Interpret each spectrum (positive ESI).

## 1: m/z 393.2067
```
[57.0704:57] C4H9+
[59.9908:15] CH2NS+
[71.0860:14] C5H11+
[73.0287:62]
[89.0598:29]
[116.0530:78] C5H10NS+
[133.0855:5]
[151.0965:26]
[172.1155:100] C9H18NS+
[173.1193:5]
[179.0912:6] C8H19S2+
[184.0736:21]
[204.0876:21] C9H18NS2+
[264.2683:6]
```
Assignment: Ion C18H37N2OS3+, likely [M+H]+ of C18H36N2OS3; structure open. RT = 17.7 min.
Ranked candidates for C18H36N2OS3 [M+H]+: 9% CCCCN(CCCC)C(=S)S(=O)C(=S)N(CCCC)CCCC (in silico) | 4% CC(C)CN(CC(C)C)C(=S)S(=O)C(=S)N(CC(C)C)CC(C)C (in silico) | 87% other

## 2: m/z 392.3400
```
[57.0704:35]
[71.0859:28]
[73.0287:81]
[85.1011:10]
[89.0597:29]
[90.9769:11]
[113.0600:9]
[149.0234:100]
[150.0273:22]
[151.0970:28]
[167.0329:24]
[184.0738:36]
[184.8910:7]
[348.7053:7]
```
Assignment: Unknown. RT = 17.6 min

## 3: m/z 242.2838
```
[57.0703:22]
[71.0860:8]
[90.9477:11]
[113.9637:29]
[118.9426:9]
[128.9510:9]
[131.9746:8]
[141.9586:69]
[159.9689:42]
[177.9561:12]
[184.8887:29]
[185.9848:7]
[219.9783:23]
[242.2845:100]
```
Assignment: Composition C16H36N+; not identified further. Much of the strong signal is not assigned to this ion. RT = 17.7 min

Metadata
Acquired on: Q-Exactive plus
Sample: material: NIST standard mixture; run type: standard; method: MS1 resolution 17K, TOP4; dose: 0.001 relative concentration
Study: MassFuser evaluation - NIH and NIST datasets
